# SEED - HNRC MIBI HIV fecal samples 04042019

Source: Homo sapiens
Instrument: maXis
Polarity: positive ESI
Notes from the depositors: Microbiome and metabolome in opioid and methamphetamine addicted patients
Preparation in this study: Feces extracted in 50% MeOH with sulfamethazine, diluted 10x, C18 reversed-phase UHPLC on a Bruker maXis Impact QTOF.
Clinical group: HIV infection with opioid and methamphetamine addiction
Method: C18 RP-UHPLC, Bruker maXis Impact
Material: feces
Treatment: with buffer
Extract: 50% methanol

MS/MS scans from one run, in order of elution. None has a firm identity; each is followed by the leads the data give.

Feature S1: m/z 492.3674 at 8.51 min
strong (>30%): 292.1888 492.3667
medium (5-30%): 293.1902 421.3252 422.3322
C27H51NNaO5+; most likely C27H51NO5 as [M+Na]+. No structure assigned. Likely class: Carboxylic acids and derivatives. This ion alone may not settle the call. (p = 0.89).
Peaks:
  492.3667: C27H51NNaO5+ (precursor)
  292.1888: C15H27NNaO3+

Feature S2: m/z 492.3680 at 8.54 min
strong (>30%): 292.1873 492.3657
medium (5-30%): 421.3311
Ion formula probably C27H51NNaO5+. A better scan would help confirm this.

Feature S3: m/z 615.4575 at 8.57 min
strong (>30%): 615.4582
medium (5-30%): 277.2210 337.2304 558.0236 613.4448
Ion formula probably C36H64NaO6+. A better scan would help confirm this.

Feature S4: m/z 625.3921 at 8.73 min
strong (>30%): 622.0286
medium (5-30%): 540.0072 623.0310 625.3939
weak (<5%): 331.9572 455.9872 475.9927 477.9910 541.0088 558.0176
Ion formula probably C32H58NaO10+. This ion alone may not settle the call. Much of the strong signal is not assigned to this ion.

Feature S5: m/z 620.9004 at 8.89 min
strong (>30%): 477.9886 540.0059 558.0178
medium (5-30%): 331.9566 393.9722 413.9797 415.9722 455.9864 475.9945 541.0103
Reads as inorganic or metal-containing ion. (p = 0.80)

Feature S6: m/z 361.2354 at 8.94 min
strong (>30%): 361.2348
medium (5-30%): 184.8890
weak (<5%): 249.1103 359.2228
Ion formula probably C20H34NaO4+.

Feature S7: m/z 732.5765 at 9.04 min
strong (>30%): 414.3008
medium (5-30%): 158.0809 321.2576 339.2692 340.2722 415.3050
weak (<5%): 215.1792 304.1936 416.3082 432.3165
C44H78NO7+; most likely C44H77NO7 as [M+H]+. No structure assigned. (p = 0.87).
Possible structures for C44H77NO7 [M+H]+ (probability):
  0.16 CCCCCCC(O)CCCCCCCCCCC(=O)OC1CCC2(C)C(CCC3C2CC(O)C2(C)C(C(C)CCC(=O)NCC(=O)O)CCC32)C1 (in silico)
  0.84 something else
Peaks:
  414.3008: C26H40NO3+
  339.2692: C24H35O+
  321.2576: C24H33+
  215.1792: C16H23+
  158.0809: C7H12NO3+

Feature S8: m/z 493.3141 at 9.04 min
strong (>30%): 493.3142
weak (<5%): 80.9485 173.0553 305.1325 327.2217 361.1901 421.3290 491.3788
Ion formula probably C26H46NaO7+. This ion alone may not settle the call.

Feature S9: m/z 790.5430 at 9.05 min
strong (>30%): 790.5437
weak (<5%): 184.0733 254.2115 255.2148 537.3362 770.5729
Ion formula probably C45H77NO8P+. A better scan would help confirm this. (p = 0.63).
Peaks:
  790.5437: C45H77NO8P+ (precursor)
  537.3362: C30H50O6P+
  254.2115: C15H28NO2+
  184.0733: C5H15NO4P+

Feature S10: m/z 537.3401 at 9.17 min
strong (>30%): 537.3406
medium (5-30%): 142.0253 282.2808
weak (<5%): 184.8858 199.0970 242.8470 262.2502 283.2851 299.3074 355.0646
Ion formula probably C28H50NaO8+. This ion alone may not settle the call.

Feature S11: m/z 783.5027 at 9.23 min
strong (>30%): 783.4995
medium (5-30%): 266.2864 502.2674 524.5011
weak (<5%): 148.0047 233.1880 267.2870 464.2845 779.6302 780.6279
Ion formula probably C44H72NaO10+. A better scan would help confirm this.

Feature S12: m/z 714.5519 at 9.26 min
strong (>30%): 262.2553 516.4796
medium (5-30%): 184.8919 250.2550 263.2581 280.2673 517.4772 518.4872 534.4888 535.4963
Mass differences fit C6H12O6 to 534.4888.

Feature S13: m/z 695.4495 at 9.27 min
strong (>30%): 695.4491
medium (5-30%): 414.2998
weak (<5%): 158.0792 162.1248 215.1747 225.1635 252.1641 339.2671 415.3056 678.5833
Ion formula probably C40H64NaO8+. A better scan would help confirm this.

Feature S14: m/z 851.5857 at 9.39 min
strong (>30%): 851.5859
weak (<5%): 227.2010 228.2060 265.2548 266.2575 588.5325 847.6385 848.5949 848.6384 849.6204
Ion formula C46H84NaO12+; adduct and structure open. This ion alone may not settle the call.

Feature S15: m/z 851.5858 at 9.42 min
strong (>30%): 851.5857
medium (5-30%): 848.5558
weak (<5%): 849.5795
Ion formula C46H84NaO12+; adduct and structure open. This ion alone may not settle the call.

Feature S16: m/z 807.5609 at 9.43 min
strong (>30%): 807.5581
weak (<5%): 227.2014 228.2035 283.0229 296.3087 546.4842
Tentatively CCCCCCCCCCCC(=O)OCCOCCOCCOCCOCCOCCOCCOCCOCCOc1ccc(CCCCCCCC)cc1 or a related isomer (C44H80O11, [M+Na]+). This ion alone may not settle the call. (p = 0.66).
Peaks:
  807.5581: C44H80NaO11+ (precursor)
  227.2014: C14H27O2+

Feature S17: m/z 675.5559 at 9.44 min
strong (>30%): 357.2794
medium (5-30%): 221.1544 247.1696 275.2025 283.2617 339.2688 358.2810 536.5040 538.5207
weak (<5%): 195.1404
C42H75O6+; most likely C42H74O6 as [M+H]+. No structure assigned. Likely class: Steroids and steroid derivatives. A better scan would help confirm this. (p = 0.83).
Possible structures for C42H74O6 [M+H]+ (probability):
  0.07 CCCCCCC(O)CCCCCCCCCCC(=O)OC1CCC2(C)C(CCC3C2CC(O)C2(C)C(C(C)CCC(=O)O)CCC32)C1 (in silico)
  0.05 CCCCCCC(O)CCCCCCCCCCC(=O)OC1CCC2(C)C(C1)CC(O)C1C2CCC2(C)C(C(C)CCC(=O)O)CCC12 (in silico)
  0.88 something else
Peaks:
  357.2794: C24H37O2+
  339.2688: C24H35O+
  247.1696: C16H23O2+
  221.1544: C14H21O2+

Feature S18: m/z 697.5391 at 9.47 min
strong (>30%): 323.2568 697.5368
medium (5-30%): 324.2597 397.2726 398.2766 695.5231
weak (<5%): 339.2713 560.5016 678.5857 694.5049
C42H74NaO6+; most likely C42H74O6 as [M+Na]+. No structure assigned. Likely class: Steroids and steroid derivatives. A better scan would help confirm this. (p = 0.75).
Possible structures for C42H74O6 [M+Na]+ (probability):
  0.10 CCCCCCC(O)CCCCCCCCCCC(=O)OC1CCC2(C)C(CCC3C2CC(O)C2(C)C(C(C)CCC(=O)O)CCC32)C1 (in silico)
  0.03 CCCCCCC(O)CCCCCCCCCCC(=O)OC1CCC2(C)C(C1)CC(O)C1C2CCC2(C)C(C(C)CCC(=O)O)CCC12 (in silico)
  0.87 something else
Peaks:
  697.5368: C42H74NaO6+ (precursor)
  397.2726: C24H38NaO3+
  323.2568: C18H36NaO3+

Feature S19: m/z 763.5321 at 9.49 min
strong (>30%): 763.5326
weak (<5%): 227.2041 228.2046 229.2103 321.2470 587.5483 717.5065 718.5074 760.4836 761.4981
Ion formula probably C42H76NaO10+. This ion alone may not settle the call.

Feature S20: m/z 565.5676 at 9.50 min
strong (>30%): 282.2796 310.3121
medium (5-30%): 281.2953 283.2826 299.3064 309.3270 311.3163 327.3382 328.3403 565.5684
Likely N-[2-(hexadecanoylamino)ethyl]octadecanamide, CCCCCCCCCCCCCCCCCC(=O)NCCNC(=O)CCCCCCCCCCCCCCC or a close isomer (C36H72N2O2, [M+H]+). (p = 0.73).
Possible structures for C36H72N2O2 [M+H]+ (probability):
  0.73 N-[2-(hexadecanoylamino)ethyl]octadecanamide, CCCCCCCCCCCCCCCCCC(=O)NCCNC(=O)CCCCCCCCCCCCCCC
  0.27 something else
Peaks:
  565.5684: C36H73N2O2+ (precursor)
  327.3382: C20H43N2O+
  310.3121: C20H40NO+
  309.3270: C20H41N2+
  299.3064: C18H39N2O+
  282.2796: C18H36NO+
  281.2953: C18H37N2+

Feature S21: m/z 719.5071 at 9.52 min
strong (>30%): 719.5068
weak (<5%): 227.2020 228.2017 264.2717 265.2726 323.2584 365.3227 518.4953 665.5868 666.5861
Ion formula C40H72NaO9+; adduct and structure open. This ion alone may not settle the call.

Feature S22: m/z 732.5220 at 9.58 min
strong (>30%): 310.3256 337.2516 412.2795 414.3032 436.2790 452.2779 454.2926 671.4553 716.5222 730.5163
C44H71NNaO6+; most likely C44H71NO6 as [M+Na]+. No structure assigned. This ion alone may not settle the call. (p = 0.79).
Peaks:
  454.2926: C26H41NNaO4+
  452.2779: C26H39NNaO4+
  337.2516: C22H34NaO+

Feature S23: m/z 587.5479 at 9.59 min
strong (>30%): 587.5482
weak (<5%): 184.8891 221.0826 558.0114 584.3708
Ion formula C36H72N2NaO2+; adduct and structure open. This ion alone may not settle the call.

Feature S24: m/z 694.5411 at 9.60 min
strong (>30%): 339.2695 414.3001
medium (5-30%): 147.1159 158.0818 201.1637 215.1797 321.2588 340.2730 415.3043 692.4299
Tentatively CCCCCC=CCC=CCCCCCCCC(=O)OC1CCC2(C)C(CCC3C2CC(O)C2(C)C(C(C)CCC(=O)NCC(=O)O)CCC32)C1 or a related isomer (C44H73NO6, [M+H-H2O]+). (p = 0.57).
Possible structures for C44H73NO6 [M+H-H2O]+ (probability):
  0.57 CCCCCC=CCC=CCCCCCCCC(=O)OC1CCC2(C)C(CCC3C2CC(O)C2(C)C(C(C)CCC(=O)NCC(=O)O)CCC32)C1
  0.43 something else
Peaks:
  414.3001: C26H40NO3+
  339.2695: C24H35O+
  321.2588: C24H33+
  215.1797: C16H23+
  201.1637: C15H21+
  158.0818: C7H12NO3+

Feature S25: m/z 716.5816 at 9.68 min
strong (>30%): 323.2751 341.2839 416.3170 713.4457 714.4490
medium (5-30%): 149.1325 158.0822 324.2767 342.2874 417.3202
Ion formula probably C44H78NO6+. (p = 0.64).
Possible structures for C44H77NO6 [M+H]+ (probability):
  0.18 CCCCCCC(O)CCCCCCCCCCC(=O)OC1CCC2(C)C(CCC3C2CCC2(C)C(C(C)CCC(=O)NCC(=O)O)CCC32)C1 (in silico)
  0.82 something else
Peaks:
  416.3170: C26H42NO3+
  341.2839: C24H37O+
  323.2751: C24H35+
  158.0822: C7H12NO3+
  149.1325: C11H17+

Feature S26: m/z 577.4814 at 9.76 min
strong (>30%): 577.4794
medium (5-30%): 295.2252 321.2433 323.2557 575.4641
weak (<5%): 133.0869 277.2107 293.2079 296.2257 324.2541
C34H66NaO5+; most likely C34H66O5 as [M+Na]+. No structure assigned. (p = 0.71).
Peaks:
  577.4794: C34H66NaO5+ (precursor)
  323.2557: C18H36NaO3+
  295.2252: C16H32NaO3+

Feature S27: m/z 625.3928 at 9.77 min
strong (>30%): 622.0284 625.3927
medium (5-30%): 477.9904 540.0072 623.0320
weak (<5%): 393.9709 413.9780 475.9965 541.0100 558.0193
Ion formula probably C32H58NaO10+. This ion alone may not settle the call. Much of the strong signal is not assigned to this ion.

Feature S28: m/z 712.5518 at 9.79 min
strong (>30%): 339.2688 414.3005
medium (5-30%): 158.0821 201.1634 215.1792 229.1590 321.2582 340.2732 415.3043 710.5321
Tentatively CCCCCC=CCC=CCCCCCCCC(=O)OC1CCC2(C)C(CCC3C2CC(O)C2(C)C(C(C)CCC(=O)NCC(=O)O)CCC32)C1 or a related isomer (C44H73NO6, [M+H]+). (p = 0.59).
Possible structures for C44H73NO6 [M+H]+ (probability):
  0.59 CCCCCC=CCC=CCCCCCCCC(=O)OC1CCC2(C)C(CCC3C2CC(O)C2(C)C(C(C)CCC(=O)NCC(=O)O)CCC32)C1
  0.41 something else
Peaks:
  414.3005: C26H40NO3+
  339.2688: C24H35O+
  321.2582: C24H33+
  229.1590: C16H21O+
  215.1792: C16H23+
  201.1634: C15H21+
  158.0821: C7H12NO3+

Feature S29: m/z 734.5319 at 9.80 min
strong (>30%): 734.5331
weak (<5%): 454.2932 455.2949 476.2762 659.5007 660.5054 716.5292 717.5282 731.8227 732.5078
Ion formula probably C44H73NNaO6+. A better scan would help confirm this.

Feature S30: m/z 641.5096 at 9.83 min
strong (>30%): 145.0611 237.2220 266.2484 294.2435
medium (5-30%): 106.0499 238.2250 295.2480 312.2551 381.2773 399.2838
C36H69N2O7+; most likely C36H68N2O7 as [M+H]+. No structure assigned. Likely class: Carboxylic acids and derivatives. (p = 1.00).
Possible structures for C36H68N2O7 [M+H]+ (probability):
  0.21 Topostin D (D640), CCCCCCCCCCCCCC(CC(=O)NCC(=O)NC(CO)C(=O)O)OC(=O)CCCCCCCCCCCC(C)C
  0.20 CC(C)CCCCCCCCCCCC(=O)OC(CCCCCCCCCCC(C)C)CC(=O)NCC(=O)NC(CO)C(=O)O
  0.13 NAGlySer 15:0/16:0, CCCCCCCCCCCCCCC(=O)OC(CCCCCCCC)CCCCCCC(=O)NCC(=O)NC(CO)C(=O)O
  0.46 something else
Peaks:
  381.2773: C21H37N2O4+
  312.2551: C18H34NO3+
  294.2435: C18H32NO2+
  266.2484: C17H32NO+
  237.2220: C16H29O+
  145.0611: C5H9N2O3+
  106.0499: C3H8NO3+
